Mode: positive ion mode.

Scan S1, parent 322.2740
322.2735 <12> C20H36NO2+ precursor
255.2146 <9>
254.2115 <65> C15H28NO2+ (C5H8 lost)
253.1995 <6>
252.1959 <44> C15H26NO2+ (C5H10 lost)
198.1488 <15> C11H20NO2+ (C9H16 lost)
187.1522 <5>
186.1488 <62> C10H20NO2+ (C10H16 lost)
185.1368 <9>
184.1332 <100> C10H18NO2+ (C10H18 lost)
166.1591 <18> C11H20N+ (C9H16O2 lost)
152.1069 <6> C9H14NO+ (C11H22O lost)
131.0901 <3>
130.0862 <56> C6H12NO2+ (C14H24 lost)
119.0900 <3>
118.0861 <85> C5H12NO2+
116.0705 <20> C5H10NO2+
101.0595 <72> C5H9O2+
98.0599 <10> C5H8NO+
84.0805 <7> C5H10N+
84.0442 <3>
69.0697 <71> C5H9+
-> C20H36NO2+; most likely C20H35NO2 as [M+H]+. No structure assigned. Elutes at 604 s.

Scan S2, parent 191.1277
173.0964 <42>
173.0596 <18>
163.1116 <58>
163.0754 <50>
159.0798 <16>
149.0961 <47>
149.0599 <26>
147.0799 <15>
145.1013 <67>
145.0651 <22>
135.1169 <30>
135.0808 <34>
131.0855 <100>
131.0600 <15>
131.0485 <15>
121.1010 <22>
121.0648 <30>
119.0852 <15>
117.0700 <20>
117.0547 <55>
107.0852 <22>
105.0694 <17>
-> The ion is C9H19O4+. This scan alone may not settle the call. Elutes at 610 s.

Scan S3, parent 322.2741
322.2740 <14> C20H36NO2+ precursor
255.2150 <10>
254.2117 <68> C15H28NO2+ (C5H8 lost)
253.1992 <6>
252.1961 <44> C15H26NO2+ (C5H10 lost)
235.1329 <6>
198.1490 <15> C11H20NO2+ (C9H16 lost)
187.1527 <5>
186.1490 <65> C10H20NO2+ (C10H16 lost)
185.1366 <10>
184.1334 <100> C10H18NO2+ (C10H18 lost)
166.1591 <16> C11H20N+ (C9H16O2 lost)
152.1071 <6> C9H14NO+ (C11H22O lost)
130.0863 <59> C6H12NO2+ (C14H24 lost)
119.0898 <4>
118.0862 <88> C5H12NO2+
116.0706 <21> C5H10NO2+
101.0596 <75> C5H9O2+
98.0599 <10> C5H8NO+
84.0806 <7> C5H10N+
70.0731 <4>
69.0697 <72> C5H9+
-> C20H36NO2+; most likely C20H35NO2 as [M+H]+. No structure assigned. Elutes at 614 s.

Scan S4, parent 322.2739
322.2735 <11> C20H36NO2+ precursor
255.2148 <9>
254.2115 <68> C15H28NO2+ (C5H8 lost)
253.1994 <6>
252.1960 <44> C15H26NO2+ (C5H10 lost)
235.1329 <9>
198.1489 <16> C11H20NO2+ (C9H16 lost)
187.1526 <5>
186.1489 <65> C10H20NO2+ (C10H16 lost)
185.1368 <9>
184.1333 <100> C10H18NO2+ (C10H18 lost)
166.1591 <18> C11H20N+ (C9H16O2 lost)
152.1070 <6> C9H14NO+ (C11H22O lost)
130.0862 <61> C6H12NO2+ (C14H24 lost)
119.0899 <4>
118.0862 <93> C5H12NO2+
116.0705 <21> C5H10NO2+
101.0595 <73> C5H9O2+
98.0599 <11> C5H8NO+
84.0806 <8> C5H10N+
84.0443 <4>
69.0697 <75> C5H9+
-> C20H36NO2+; most likely C20H35NO2 as [M+H]+. No structure assigned. Elutes at 622 s.

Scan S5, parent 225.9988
225.9993 <27> C9H8NO2S2+ precursor
207.9886 <72> C9H6NOS2+ (H2O lost)
198.0043 <6> C8H8NOS2+ (CO lost)
179.9937 <100> C8H6NS2+ (CH2O2 lost)
166.1227 <4>
124.0757 <2>
-> Likely 2-(1,3-benzothiazol-2-ylsulfanyl)acetic acid, O=C(O)CSc1nc2ccccc2s1 (C9H7NO2S2, [M+H]+). Likely class: Benzothiazoles. Elutes at 631 s.
Structure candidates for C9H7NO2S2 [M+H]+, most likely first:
2-(1,3-benzothiazol-2-ylsulfanyl)acetic acid, O=C(O)CSc1nc2ccccc2s1: 79%
something else: 21%

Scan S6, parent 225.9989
225.9991 <26> C9H8NO2S2+ precursor
207.9884 <73> C9H6NOS2+ (H2O lost)
198.0041 <6> C8H8NOS2+ (CO lost)
179.9935 <100> C8H6NS2+ (CH2O2 lost)
166.1225 <4>
124.0756 <2>
-> Likely 2-(1,3-benzothiazol-2-ylsulfanyl)acetic acid, O=C(O)CSc1nc2ccccc2s1 (C9H7NO2S2, [M+H]+). Likely class: Benzothiazoles. Elutes at 632 s.
Structure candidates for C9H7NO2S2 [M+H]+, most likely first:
2-(1,3-benzothiazol-2-ylsulfanyl)acetic acid, O=C(O)CSc1nc2ccccc2s1: 79%
something else: 21%

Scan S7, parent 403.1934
403.1928 <100> C17H32NaO9+ precursor
385.1643 <1>
371.1201 <1>
343.1723 <2> C15H28NaO7+ (C2H4O2 lost)
331.2089 <27> C15H32NaO6+ (C2O3 lost)
329.1097 <1>
199.1439 <1>
-> C17H32NaO9+; most likely C17H32O9 as [M+Na]+. No structure assigned. This ion alone may not settle the call. Elutes at 636 s.

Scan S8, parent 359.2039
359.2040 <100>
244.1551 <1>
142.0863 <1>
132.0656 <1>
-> The ion is C16H32NaO7+. This ion alone may not settle the call. Elutes at 636 s.

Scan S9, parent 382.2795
295.9678 <11>
145.0858 <100> C7H13O3+
142.0851 <4>
87.0439 <7> C4H7O2+
73.0646 <67> C4H9O+
-> C18H40NO7+; most likely C18H36O7 as [M+NH4]+. No structure assigned. Elutes at 639 s.

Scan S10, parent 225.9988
225.9992 <25> C9H8NO2S2+ precursor
208.9913 <3>
207.9885 <70> C9H6NOS2+ (H2O lost)
198.0042 <6> C8H8NOS2+ (CO lost)
180.9969 <3>
179.9937 <100> C8H6NS2+ (CH2O2 lost)
166.9857 <1>
166.1228 <2>
-> Likely 2-(1,3-benzothiazol-2-ylsulfanyl)acetic acid, O=C(O)CSc1nc2ccccc2s1 (C9H7NO2S2, [M+H]+). Likely class: Benzothiazoles. Elutes at 640 s.
Structure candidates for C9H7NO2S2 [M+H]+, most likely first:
2-(1,3-benzothiazol-2-ylsulfanyl)acetic acid, O=C(O)CSc1nc2ccccc2s1: 79%
something else: 21%

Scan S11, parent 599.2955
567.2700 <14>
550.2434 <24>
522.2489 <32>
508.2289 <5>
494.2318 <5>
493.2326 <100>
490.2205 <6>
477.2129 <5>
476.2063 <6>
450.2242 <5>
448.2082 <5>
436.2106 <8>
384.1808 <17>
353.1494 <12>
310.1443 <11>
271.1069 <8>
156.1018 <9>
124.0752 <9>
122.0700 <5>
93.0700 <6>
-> Mass differences fit CH4O to 567.2700. By mass alone: 156.1018 C8H14NO2+, 124.0752 C7H10NO+, 93.0700 C7H9+. Elutes at 640 s.

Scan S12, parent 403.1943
403.1931 <100> C17H32NaO9+ precursor
343.1681 <1>
335.2693 <1>
331.2087 <16> C15H32NaO6+ (C2O3 lost)
199.1438 <1>
-> Tentative composition C17H32NaO9+. This ion alone may not settle the call. Elutes at 642 s.

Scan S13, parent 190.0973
190.0977 <100> C10H12N3O+ precursor
178.0637 <1>
172.0869 <7> C10H10N3+ (H2O lost)
162.0908 <8>
148.0215 <2>
145.1001 <1>
134.0964 <2> C9H12N+ (CN2O lost)
130.0649 <3> C9H8N+ (CH4N2O lost)
121.0646 <4> C8H9O+ (C2H3N3 lost)
105.0332 <2> C7H5O+ (C3H7N3 lost)
-> The ion is C10H12N3O+. Elutes at 643 s.

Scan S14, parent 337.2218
309.9714 <1>
291.9606 <1>
277.1204 <2>
245.1171 <1>
231.1387 <1>
231.1019 <1>
217.1223 <1>
216.1373 <1>
204.1380 <2>
203.1065 <1>
193.0491 <3>
189.0909 <1>
177.0912 <1>
168.1387 <1>
151.0748 <1>
145.0859 <53> C7H13O3+ (C9H20O4 lost)
138.1276 <1>
109.0647 <1>
87.0438 <20> C4H7O2+
85.0645 <3>
73.0646 <100> C4H9O+
59.0489 <3>
-> Tentative composition C16H33O7+. Elutes at 646 s.

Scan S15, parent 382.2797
145.0859 <100> C7H13O3+
87.0439 <8> C4H7O2+
73.0646 <72> C4H9O+
-> C18H40NO7+; most likely C18H36O7 as [M+NH4]+. No structure assigned. Elutes at 647 s.

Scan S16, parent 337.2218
273.1500 <1>
268.2276 <1>
259.1317 <3>
245.1188 <1>
235.1333 <1>
231.1385 <1>
231.0661 <1>
227.1078 <1>
217.1230 <2>
204.1384 <2>
193.0500 <3>
187.1114 <1>
173.0956 <1>
171.1165 <1>
151.0750 <1>
145.0859 <62> C7H13O3+ (C9H20O4 lost)
138.1279 <1>
135.0802 <2>
87.0438 <18> C4H7O2+
85.0646 <3>
73.0646 <100> C4H9O+
59.0489 <4>
-> Tentative composition C16H33O7+. Elutes at 648 s.

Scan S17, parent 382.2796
145.0858 <100> C7H13O3+
87.0439 <7> C4H7O2+
73.0645 <66> C4H9O+
-> C18H40NO7+; most likely C18H36O7 as [M+NH4]+. No structure assigned. Elutes at 648 s.

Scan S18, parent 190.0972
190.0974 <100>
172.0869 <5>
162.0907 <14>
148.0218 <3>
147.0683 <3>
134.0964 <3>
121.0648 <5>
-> The ion is C10H12N3O+. Elutes at 651 s.

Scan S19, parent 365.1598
365.1572 <17> C19H25O7+ precursor
333.1394 <2>
305.1447 <2>
279.0864 <18> C14H15O6+ (C5H10O lost)
255.1013 <2>
250.0831 <3>
245.1175 <2>
243.1437 <2>
243.0647 <3>
233.0803 <2>
211.0240 <6> C9H7O6+ (C10H18O lost)
203.1061 <2>
203.0703 <7> C12H11O3+ (C7H14O4 lost)
201.1255 <2>
193.0132 <100> C9H5O5+ (C10H20O2 lost)
161.0952 <2>
151.0751 <2>
145.1008 <2>
131.0852 <3>
87.0804 <3>
69.0697 <13> C5H9+
59.0490 <2>
-> Tentative composition C19H25O7+. Elutes at 655 s.

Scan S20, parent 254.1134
254.1150 <3> C11H16N3O4+ precursor
226.0828 <3>
208.0715 <100> C9H10N3O3+ (C2H6O lost)
182.0148 <2>
180.0403 <22> C7H6N3O3+ (C4H10O lost)
-> C11H16N3O4+; most likely C11H15N3O4 as [M+H]+. No structure assigned. Elutes at 656 s.
Structure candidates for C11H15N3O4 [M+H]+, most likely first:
diethyl 2-[(1H-pyrazol-5-ylamino)methylidene]propanedioate, CCOC(=O)C(=CNc1ccn[nH]1)C(=O)OCC: 6%
diethyl 2,6-diaminopyridine-3,5-dicarboxylate, CCOC(=O)c1cc(C(=O)OCC)c(N)nc1N: 5%
something else: 89%

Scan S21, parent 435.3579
367.2953 <21> C21H39N2O3+ (C5H8 lost)
365.2805 <7>
299.2329 <28> C16H31N2O3+ (C10H16 lost)
297.2171 <25> C16H29N2O3+ (C10H18 lost)
279.2074 <3>
243.1700 <9> C12H23N2O3+ (C14H24 lost)
231.1702 <100> C11H23N2O3+
215.1748 <3>
214.1437 <43> C11H20NO3+
211.1440 <6> C11H19N2O2+
203.1752 <14> C10H23N2O2+
186.1487 <15> C10H20NO2+
185.1647 <3>
184.1327 <4> C10H18NO2+
183.1493 <3>
171.1491 <14> C9H19N2O+
154.1226 <21> C9H16NO+
138.1277 <7> C9H16N+
115.0752 <16> C6H11O2+
84.0805 <4> C5H10N+
72.0805 <6> C4H10N+
69.0696 <6> C5H9+
-> Tentative composition C26H47N2O3+. Elutes at 663 s.

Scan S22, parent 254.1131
226.0825 <3>
208.0716 <100> C9H10N3O3+ (C2H6O lost)
182.0150 <3>
180.0403 <21> C7H6N3O3+ (C4H10O lost)
158.0143 <1>
-> C11H16N3O4+; most likely C11H15N3O4 as [M+H]+. No structure assigned. Elutes at 665 s.
Structure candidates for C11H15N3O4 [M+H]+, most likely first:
diethyl 2-[(1H-pyrazol-5-ylamino)methylidene]propanedioate, CCOC(=O)C(=CNc1ccn[nH]1)C(=O)OCC: 6%
diethyl 2,6-diaminopyridine-3,5-dicarboxylate, CCOC(=O)c1cc(C(=O)OCC)c(N)nc1N: 5%
something else: 89%

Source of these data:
Source given for the study: environmental samples
Acquired on: Q Exactive
Preparation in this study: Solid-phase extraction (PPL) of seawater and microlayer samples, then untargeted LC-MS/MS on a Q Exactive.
Setting: seaspray mesocosm
Extract: solid-phase extraction (PPL)
Material: dissolved organic matter
Study: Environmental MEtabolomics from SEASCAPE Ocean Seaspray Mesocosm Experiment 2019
